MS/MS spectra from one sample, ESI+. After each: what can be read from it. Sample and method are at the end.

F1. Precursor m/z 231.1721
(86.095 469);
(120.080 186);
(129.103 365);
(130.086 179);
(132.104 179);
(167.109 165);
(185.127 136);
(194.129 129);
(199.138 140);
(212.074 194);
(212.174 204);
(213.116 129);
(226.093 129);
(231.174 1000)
Best ion formula, uncertain: C11H23N2O3+. This scan alone may not settle the call. Eluted at 157 s.

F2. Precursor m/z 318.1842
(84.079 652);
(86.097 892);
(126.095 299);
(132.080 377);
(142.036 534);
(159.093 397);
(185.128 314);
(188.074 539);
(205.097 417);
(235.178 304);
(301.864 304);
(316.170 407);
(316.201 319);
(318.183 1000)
The ion is C17H24N3O3+. This scan alone may not settle the call. Eluted at 172 s.

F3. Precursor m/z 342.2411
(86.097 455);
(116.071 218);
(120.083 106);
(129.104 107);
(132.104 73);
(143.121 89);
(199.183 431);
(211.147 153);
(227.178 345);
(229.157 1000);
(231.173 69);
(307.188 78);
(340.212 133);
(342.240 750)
Likely diprotin A, CCC(C)C(N)C(=O)N1CCCC1C(=O)NC(C(=O)O)C(C)CC or a close isomer (C17H31N3O4, [M+H]+). Likely class: Carboxylic acids and derivatives. Eluted at 159 s.
Peaks:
- 86.097 C5H12N+
- 116.071 C5H10NO2+
- 129.104 C6H13N2O+
- 132.104 C6H14NO2+
- 199.183 C11H23N2O+
- 227.178 C12H23N2O2+
- 229.157 C11H21N2O3+
- 231.173 C11H23N2O3+
- 342.240 precursor
Possible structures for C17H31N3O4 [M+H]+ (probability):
- diprotin A, CCC(C)C(N)C(=O)N1CCCC1C(=O)NC(C(=O)O)C(C)CC 31%
- Leu-Pro-Ile, CCC(C)C(NC(=O)C1CCCN1C(=O)C(N)CC(C)C)C(=O)O 6%
- Ile-Pro-Leu, CCC(C)C(N)C(=O)N1CCCC1C(=O)NC(CC(C)C)C(=O)O 4%
- Leu-Pro-Leu, CC(C)CC(N)C(=O)N1CCCC1C(=O)NC(CC(C)C)C(=O)O 3%
- other 56%

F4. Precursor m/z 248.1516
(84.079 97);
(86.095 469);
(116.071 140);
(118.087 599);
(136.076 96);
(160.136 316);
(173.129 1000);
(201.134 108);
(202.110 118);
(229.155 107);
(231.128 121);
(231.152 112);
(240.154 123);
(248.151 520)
Best ion formula, uncertain: C11H22NO5+. This scan alone may not settle the call. Eluted at 157 s.

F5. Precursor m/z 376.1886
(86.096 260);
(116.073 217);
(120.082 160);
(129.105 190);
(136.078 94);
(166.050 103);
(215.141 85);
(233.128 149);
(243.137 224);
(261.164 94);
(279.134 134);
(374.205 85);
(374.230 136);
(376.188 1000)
Best ion formula, uncertain: C19H26N3O5+. Another ion of the same compound would help confirm this. Eluted at 173 s.
Peaks:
- 86.096 C5H12N+
- 120.082 C8H10N+
- 166.050 C8H8NO3+
- 215.141 C10H19N2O3+
- 233.128 C13H17N2O2+
- 243.137 C11H19N2O4+
- 279.134 C14H19N2O4+ (loss of C5H7NO)
- 376.188 precursor

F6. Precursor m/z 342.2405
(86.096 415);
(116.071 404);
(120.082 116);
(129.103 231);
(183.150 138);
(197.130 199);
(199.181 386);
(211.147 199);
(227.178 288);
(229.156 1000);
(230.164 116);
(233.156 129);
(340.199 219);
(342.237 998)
Likely diprotin A, CCC(C)C(N)C(=O)N1CCCC1C(=O)NC(C(=O)O)C(C)CC or a close isomer (C17H31N3O4, [M+H]+). Likely class: Carboxylic acids and derivatives. Eluted at 161 s.
Peaks:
- 86.096 C5H12N+
- 116.071 C5H10NO2+
- 120.082 C8H10N+
- 129.103 C6H13N2O+
- 183.150 C10H19N2O+
- 197.130 C10H17N2O2+
- 199.181 C11H23N2O+
- 211.147 C11H19N2O2+
- 227.178 C12H23N2O2+
- 229.156 C11H21N2O3+
- 233.156 C15H21O2+
- 342.237 precursor
Possible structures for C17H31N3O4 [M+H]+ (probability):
- diprotin A, CCC(C)C(N)C(=O)N1CCCC1C(=O)NC(C(=O)O)C(C)CC 30%
- Leu-Pro-Ile, CCC(C)C(NC(=O)C1CCCN1C(=O)C(N)CC(C)C)C(=O)O 6%
- Ile-Pro-Leu, CCC(C)C(N)C(=O)N1CCCC1C(=O)NC(CC(C)C)C(=O)O 4%
- Leu-Pro-Leu, CC(C)CC(N)C(=O)N1CCCC1C(=O)NC(CC(C)C)C(=O)O 3%
- other 57%

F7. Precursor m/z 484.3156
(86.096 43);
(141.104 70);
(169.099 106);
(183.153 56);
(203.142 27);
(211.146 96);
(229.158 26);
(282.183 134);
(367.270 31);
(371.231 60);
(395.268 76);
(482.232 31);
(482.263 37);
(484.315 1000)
Best ion formula, uncertain: C23H42N5O6+. Eluted at 168 s.
Peaks:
- 86.096 C5H12N+
- 169.099 C8H13N2O2+
- 211.146 C11H19N2O2+
- 282.183 C14H24N3O3+
- 367.270 C19H35N4O3+
- 371.231 C17H31N4O5+
- 395.268 C20H35N4O4+ (loss of C3H7NO2)
- 484.315 precursor
Possible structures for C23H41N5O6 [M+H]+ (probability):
- CCC(C)C(NC(=O)C(C)NC(=O)C1CCCN1)C(=O)NC(C(=O)NC(C)C(=O)O)C(C)CC (in silico) 6%
- CC(C)CC(N)C(=O)N1CCCC1C(=O)NC(C)C(=O)NC(CC(C)C)C(=O)NC(C)C(=O)O (in silico) 4%
- CCC(C)C(N)C(=O)N1CCCC1C(=O)NC(C)C(=O)NC(CC(C)C)C(=O)NC(C)C(=O)O (in silico) 3%
- other 87%

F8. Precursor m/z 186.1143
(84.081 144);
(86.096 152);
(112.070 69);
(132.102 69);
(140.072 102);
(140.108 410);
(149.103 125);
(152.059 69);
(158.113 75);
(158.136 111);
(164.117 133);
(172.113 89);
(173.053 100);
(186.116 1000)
Tentative formulas, best first: C9H16NO3+, score 0.49. Precursor loses CH2O2 to 140.108, C2H6O to 140.072. Low-mass fragments fit 172.113 C12H14N+. Eluted at 161 s.

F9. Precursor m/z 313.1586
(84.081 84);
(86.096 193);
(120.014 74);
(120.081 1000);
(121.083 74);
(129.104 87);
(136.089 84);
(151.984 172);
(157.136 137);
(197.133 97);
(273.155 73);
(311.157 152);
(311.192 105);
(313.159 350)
[M+H]+ of C18H20N2O3; a weak lead is Phe-Phe, NC(Cc1ccccc1)C(=O)NC(Cc1ccccc1)C(=O)O or something close to it. This scan alone may not settle the call. Eluted at 173 s.
Peaks:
- 84.081 C5H10N+
- 86.096 C5H12N+
- 120.081 C8H10N+
- 129.104 C6H13N2O+
- 197.133 C15H17+
- 313.159 precursor
Possible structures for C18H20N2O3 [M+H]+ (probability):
- Phe-Phe, NC(Cc1ccccc1)C(=O)NC(Cc1ccccc1)C(=O)O 53%
- other 47%

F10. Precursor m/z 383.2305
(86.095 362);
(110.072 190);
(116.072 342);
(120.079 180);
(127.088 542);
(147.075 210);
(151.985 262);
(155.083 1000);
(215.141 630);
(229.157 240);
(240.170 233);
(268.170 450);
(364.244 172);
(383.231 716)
C18H31N4O5+; most likely C18H30N4O5 as [M+H]+. No structure assigned. Eluted at 160 s.
Peaks:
- 110.072 C5H8N3+
- 116.072 C5H10NO2+
- 127.088 C6H11N2O+
- 155.083 C7H11N2O2+
- 215.141 C10H19N2O3+
- 229.157 C11H21N2O3+
- 240.170 C12H22N3O2+
- 383.231 precursor

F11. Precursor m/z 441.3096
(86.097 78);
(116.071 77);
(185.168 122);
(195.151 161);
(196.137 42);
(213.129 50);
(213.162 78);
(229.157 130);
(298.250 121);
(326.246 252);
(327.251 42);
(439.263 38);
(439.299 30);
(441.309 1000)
C22H41N4O5+; most likely C22H40N4O5 as [M+H]+. No structure assigned. Eluted at 169 s.
Peaks:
- 86.097 C5H12N+
- 116.071 C5H10NO2+
- 195.151 C11H19N2O+
- 213.129 C15H17O+
- 213.162 C11H21N2O2+
- 229.157 C11H21N2O3+
- 298.250 C16H32N3O2+
- 326.246 C17H32N3O3+
- 441.309 precursor

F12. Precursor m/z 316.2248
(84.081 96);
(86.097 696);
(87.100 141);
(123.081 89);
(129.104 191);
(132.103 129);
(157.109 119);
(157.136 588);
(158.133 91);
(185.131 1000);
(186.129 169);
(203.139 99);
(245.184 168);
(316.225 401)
Best ion formula, uncertain: C15H30N3O4+. This scan alone may not settle the call. Eluted at 163 s.

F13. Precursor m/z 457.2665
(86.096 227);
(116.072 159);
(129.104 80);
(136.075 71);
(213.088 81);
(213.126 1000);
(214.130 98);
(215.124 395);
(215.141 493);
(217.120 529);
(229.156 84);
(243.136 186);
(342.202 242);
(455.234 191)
Best ion formula, uncertain: C21H37N4O7+. This scan alone may not settle the call. Eluted at 168 s.
Peaks:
- 86.096 C5H12N+
- 116.072 C5H10NO2+
- 129.104 C6H13N2O+
- 136.075 C8H10NO+
- 213.088 C9H13N2O4+
- 215.141 C10H19N2O3+
- 217.120 C9H17N2O4+
- 229.156 C11H21N2O3+
- 243.136 C11H19N2O4+
- 342.202 C16H28N3O5+

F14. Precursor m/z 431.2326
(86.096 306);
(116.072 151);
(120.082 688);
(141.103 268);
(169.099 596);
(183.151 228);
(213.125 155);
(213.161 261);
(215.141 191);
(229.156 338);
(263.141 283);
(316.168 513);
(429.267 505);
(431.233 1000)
C22H31N4O5+; most likely C22H30N4O5 as [M+H]+. No structure assigned. Eluted at 174 s.
Peaks:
- 86.096 C5H12N+
- 116.072 C5H10NO2+
- 120.082 C8H10N+
- 141.103 C7H13N2O+
- 169.099 C8H13N2O2+
- 183.151 C10H19N2O+
- 213.125 C10H17N2O3+
- 213.161 C11H21N2O2+
- 215.141 C10H19N2O3+
- 229.156 C11H21N2O3+
- 263.141 C14H19N2O3+
- 316.168 C17H22N3O3+
- 431.233 precursor
Possible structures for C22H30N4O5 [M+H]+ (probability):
- CC(NC(=O)C1CCCN1)C(=O)NC(Cc1ccccc1)C(=O)N1CCCC1C(=O)O (in silico) 7%
- CC(N)C(=O)N1CCCC1C(=O)NC(Cc1ccccc1)C(=O)N1CCCC1C(=O)O (in silico) 4%
- other 89%

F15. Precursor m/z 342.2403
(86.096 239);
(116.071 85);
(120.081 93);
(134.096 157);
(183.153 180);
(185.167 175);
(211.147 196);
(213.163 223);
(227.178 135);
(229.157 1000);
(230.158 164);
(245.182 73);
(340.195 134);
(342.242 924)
[M+H]+ of C17H31N3O4; a weak lead is diprotin A, CCC(C)C(N)C(=O)N1CCCC1C(=O)NC(C(=O)O)C(C)CC or something close to it. Likely class: Carboxylic acids and derivatives. Eluted at 167 s.
Peaks:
- 86.096 C5H12N+
- 116.071 C5H10NO2+
- 120.081 C8H10N+
- 134.096 C9H12N+
- 211.147 C16H19+
- 213.163 C16H21+
- 229.157 C11H21N2O3+
- 342.242 precursor
Possible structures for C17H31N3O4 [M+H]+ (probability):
- diprotin A, CCC(C)C(N)C(=O)N1CCCC1C(=O)NC(C(=O)O)C(C)CC 15%
- other 85%

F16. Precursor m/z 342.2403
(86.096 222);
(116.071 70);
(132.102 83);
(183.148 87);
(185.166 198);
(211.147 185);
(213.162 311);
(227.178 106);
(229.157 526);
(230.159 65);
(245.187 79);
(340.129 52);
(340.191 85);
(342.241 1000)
[M+H]+ of C17H31N3O4; a weak lead is diprotin A, CCC(C)C(N)C(=O)N1CCCC1C(=O)NC(C(=O)O)C(C)CC or something close to it. Likely class: Carboxylic acids and derivatives. Eluted at 169 s.
Peaks:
- 86.096 C5H12N+
- 116.071 C5H10NO2+
- 132.102 C6H14NO2+
- 183.148 C10H19N2O+
- 185.166 C10H21N2O+
- 211.147 C11H19N2O2+
- 213.162 C11H21N2O2+
- 229.157 C11H21N2O3+
- 245.187 C12H25N2O3+ (loss of C5H7NO)
- 342.241 precursor
Possible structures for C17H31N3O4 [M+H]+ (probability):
- diprotin A, CCC(C)C(N)C(=O)N1CCCC1C(=O)NC(C(=O)O)C(C)CC 15%
- other 85%

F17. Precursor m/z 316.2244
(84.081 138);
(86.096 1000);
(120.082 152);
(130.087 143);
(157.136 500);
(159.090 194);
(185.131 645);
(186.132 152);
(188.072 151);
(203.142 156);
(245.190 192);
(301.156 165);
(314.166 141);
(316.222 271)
Best ion formula, uncertain: C15H30N3O4+. Eluted at 165 s.
Peaks:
- 84.081 C5H10N+
- 86.096 C5H12N+
- 120.082 C8H10N+
- 130.087 C6H12NO2+
- 185.131 C9H17N2O2+
- 316.222 precursor
Possible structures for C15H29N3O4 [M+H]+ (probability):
- Leu-Ala-Leu, CC(C)CC(N)C(=O)NC(C)C(=O)NC(CC(C)C)C(=O)O 21%
- Ile-Ala-Leu, CCC(C)C(N)C(=O)NC(C)C(=O)NC(CC(C)C)C(=O)O 5%
- Ala-Ile-Leu, CCC(C)C(NC(=O)C(C)N)C(=O)NC(CC(C)C)C(=O)O 5%
- Ala-Leu-Leu, CC(C)CC(NC(=O)C(CC(C)C)NC(=O)C(C)N)C(=O)O 4%
- Ala-Leu-Ile, CCC(C)C(NC(=O)C(CC(C)C)NC(=O)C(C)N)C(=O)O 4%
- other 61%

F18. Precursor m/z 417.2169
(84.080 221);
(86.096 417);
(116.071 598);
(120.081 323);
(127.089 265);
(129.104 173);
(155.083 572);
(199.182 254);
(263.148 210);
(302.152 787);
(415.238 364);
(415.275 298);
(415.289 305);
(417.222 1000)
Low-mass fragments fit 129.104 C6H13N2O+, 116.071 C5H10NO2+, 86.096 C5H12N+. Eluted at 169 s.

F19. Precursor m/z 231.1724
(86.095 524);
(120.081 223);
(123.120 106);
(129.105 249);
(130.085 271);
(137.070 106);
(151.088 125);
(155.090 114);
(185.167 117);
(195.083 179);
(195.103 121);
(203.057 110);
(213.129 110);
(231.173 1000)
Best ion formula, uncertain: C11H23N2O3+. This scan alone may not settle the call. Eluted at 159 s.

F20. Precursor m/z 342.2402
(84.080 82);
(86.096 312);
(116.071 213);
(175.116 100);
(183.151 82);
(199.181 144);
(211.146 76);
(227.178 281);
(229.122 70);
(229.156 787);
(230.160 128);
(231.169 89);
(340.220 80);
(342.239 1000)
Likely diprotin A, CCC(C)C(N)C(=O)N1CCCC1C(=O)NC(C(=O)O)C(C)CC or a close isomer (C17H31N3O4, [M+H]+). Likely class: Carboxylic acids and derivatives. Eluted at 160 s.
Peaks:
- 84.080 C5H10N+
- 86.096 C5H12N+
- 116.071 C5H10NO2+
- 183.151 C10H19N2O+
- 199.181 C11H23N2O+
- 211.146 C11H19N2O2+
- 227.178 C12H23N2O2+
- 229.156 C11H21N2O3+
- 342.239 precursor
Possible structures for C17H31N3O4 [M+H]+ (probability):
- diprotin A, CCC(C)C(N)C(=O)N1CCCC1C(=O)NC(C(=O)O)C(C)CC 30%
- Leu-Pro-Ile, CCC(C)C(NC(=O)C1CCCN1C(=O)C(N)CC(C)C)C(=O)O 6%
- Ile-Pro-Leu, CCC(C)C(N)C(=O)N1CCCC1C(=O)NC(CC(C)C)C(=O)O 4%
- Leu-Pro-Leu, CC(C)CC(N)C(=O)N1CCCC1C(=O)NC(CC(C)C)C(=O)O 3%
- other 57%

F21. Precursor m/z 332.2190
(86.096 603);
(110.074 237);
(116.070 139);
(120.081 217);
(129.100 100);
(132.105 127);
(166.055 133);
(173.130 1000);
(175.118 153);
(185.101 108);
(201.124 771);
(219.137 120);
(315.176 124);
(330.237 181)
Best ion formula, uncertain: C15H30N3O5+. Eluted at 161 s.
Peaks:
- 86.096 C5H12N+
- 116.070 C5H10NO2+
- 120.081 C8H10N+
- 173.130 C8H17N2O2+
- 201.124 C9H17N2O3+
- 219.137 C9H19N2O4+
Possible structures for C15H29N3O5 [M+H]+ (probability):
- Ser-Leu-Leu, CC(C)CC(NC(=O)C(CC(C)C)NC(=O)C(N)CO)C(=O)O 20%
- Ser-Ile-Ile, CCC(C)C(NC(=O)C(NC(=O)C(N)CO)C(C)CC)C(=O)O 10%
- Ser-Leu-Ile, CCC(C)C(NC(=O)C(CC(C)C)NC(=O)C(N)CO)C(=O)O 9%
- Ser-Ile-Leu, CCC(C)C(NC(=O)C(N)CO)C(=O)NC(CC(C)C)C(=O)O 8%
- Leu-Ser-Leu, CC(C)CC(N)C(=O)NC(CO)C(=O)NC(CC(C)C)C(=O)O 5%
- other 48%

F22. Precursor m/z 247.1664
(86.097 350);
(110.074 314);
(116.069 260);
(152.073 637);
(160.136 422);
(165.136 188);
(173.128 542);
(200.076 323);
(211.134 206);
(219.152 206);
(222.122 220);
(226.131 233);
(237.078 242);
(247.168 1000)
The ion is C11H23N2O4+. This scan alone may not settle the call. Eluted at 160 s.

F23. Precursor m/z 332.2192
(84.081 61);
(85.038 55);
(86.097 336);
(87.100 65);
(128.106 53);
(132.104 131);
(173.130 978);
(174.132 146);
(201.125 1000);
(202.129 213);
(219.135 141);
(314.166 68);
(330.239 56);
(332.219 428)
C15H30N3O5+; most likely C15H29N3O5 as [M+H]+. No structure assigned. This scan alone may not settle the call. Eluted at 160 s.
Peaks:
- 84.081 C5H10N+
- 86.097 C5H12N+
- 173.130 C8H17N2O2+
- 201.125 C9H17N2O3+
- 219.135 C9H19N2O4+
- 332.219 precursor
Possible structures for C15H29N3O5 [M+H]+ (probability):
- Ser-Ile-Ile, CCC(C)C(NC(=O)C(NC(=O)C(N)CO)C(C)CC)C(=O)O 15%
- Ser-Leu-Ile, CCC(C)C(NC(=O)C(CC(C)C)NC(=O)C(N)CO)C(=O)O 6%
- Ser-Ile-Leu, CCC(C)C(NC(=O)C(N)CO)C(=O)NC(CC(C)C)C(=O)O 6%
- Ser-Leu-Leu, CC(C)CC(NC(=O)C(CC(C)C)NC(=O)C(N)CO)C(=O)O 5%
- Thr-Val-Leu, CC(C)CC(NC(=O)C(NC(=O)C(N)C(C)O)C(C)C)C(=O)O 4%
- other 64%

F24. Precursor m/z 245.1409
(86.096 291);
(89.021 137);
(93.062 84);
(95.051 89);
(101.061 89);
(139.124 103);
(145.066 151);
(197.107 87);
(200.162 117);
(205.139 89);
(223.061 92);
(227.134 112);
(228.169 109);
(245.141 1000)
Low-mass fragments fit 139.124 C8H15N2+, 101.061 C5H9O2+, 95.051 C6H7O+, 86.096 C5H12N+. Eluted at 170 s.

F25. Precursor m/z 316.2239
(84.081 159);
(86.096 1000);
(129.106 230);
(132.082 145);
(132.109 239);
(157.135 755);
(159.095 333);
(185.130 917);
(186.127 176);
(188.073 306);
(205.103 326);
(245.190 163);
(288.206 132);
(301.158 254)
C15H30N3O4+; most likely C15H29N3O4 as [M+H]+. No structure assigned. Eluted at 166 s.
Peaks:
- 84.081 C5H10N+
- 86.096 C5H12N+
- 132.082 C9H10N+
- 157.135 C8H17N2O+
- 185.130 C9H17N2O2+

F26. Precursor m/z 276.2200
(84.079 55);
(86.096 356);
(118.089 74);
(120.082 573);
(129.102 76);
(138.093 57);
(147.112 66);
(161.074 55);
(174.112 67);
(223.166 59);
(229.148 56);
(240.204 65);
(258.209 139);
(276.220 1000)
Best ion formula, uncertain: C14H30NO4+. Another ion of the same compound would help confirm this. Eluted at 163 s.
Peaks:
- 86.096 C5H12N+
- 120.082 C8H10N+
- 138.093 C8H12NO+
- 174.112 C8H16NO3+
- 258.209 C14H28NO3+ (loss of H2O)
- 276.220 precursor

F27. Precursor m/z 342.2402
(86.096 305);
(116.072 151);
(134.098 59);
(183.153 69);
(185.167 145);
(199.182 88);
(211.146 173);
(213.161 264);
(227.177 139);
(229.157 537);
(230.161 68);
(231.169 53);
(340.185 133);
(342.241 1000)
[M+H]+ of C17H31N3O4; a weak lead is diprotin A, CCC(C)C(N)C(=O)N1CCCC1C(=O)NC(C(=O)O)C(C)CC or something close to it. Likely class: Carboxylic acids and derivatives. Eluted at 166 s.
Peaks:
- 86.096 C5H12N+
- 116.072 C5H10NO2+
- 134.098 C9H12N+
- 185.167 C10H21N2O+
- 199.182 C11H23N2O+
- 211.146 C11H19N2O2+
- 213.161 C11H21N2O2+
- 227.177 C12H23N2O2+
- 229.157 C11H21N2O3+
- 231.169 C11H23N2O3+
- 342.241 precursor
Possible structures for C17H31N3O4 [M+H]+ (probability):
- diprotin A, CCC(C)C(N)C(=O)N1CCCC1C(=O)NC(C(=O)O)C(C)CC 15%
- other 85%

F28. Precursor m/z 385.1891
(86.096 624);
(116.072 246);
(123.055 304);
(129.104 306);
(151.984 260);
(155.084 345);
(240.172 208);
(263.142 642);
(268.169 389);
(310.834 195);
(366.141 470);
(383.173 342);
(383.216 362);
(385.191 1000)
Low-mass fragments fit 129.104 C6H13N2O+, 116.072 C5H10NO2+, 86.096 C5H12N+. Eluted at 166 s.

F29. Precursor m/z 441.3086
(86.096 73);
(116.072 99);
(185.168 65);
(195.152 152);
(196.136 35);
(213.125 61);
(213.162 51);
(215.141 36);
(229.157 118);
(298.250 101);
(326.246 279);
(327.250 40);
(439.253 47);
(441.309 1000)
C22H41N4O5+; most likely C22H40N4O5 as [M+H]+. No structure assigned. Eluted at 170 s.
Peaks:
- 86.096 C5H12N+
- 116.072 C5H10NO2+
- 196.136 C11H18NO2+
- 213.125 C10H17N2O3+
- 213.162 C11H21N2O2+
- 215.141 C10H19N2O3+
- 229.157 C11H21N2O3+
- 298.250 C16H32N3O2+
- 326.246 C17H32N3O3+
- 441.309 precursor

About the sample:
Species: Mus musculus
Acquired on: maXis
Preparation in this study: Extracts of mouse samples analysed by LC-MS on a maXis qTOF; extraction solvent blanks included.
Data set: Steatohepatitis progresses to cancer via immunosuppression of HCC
Keywords: HCC, NAFLD, NASH
MassIVE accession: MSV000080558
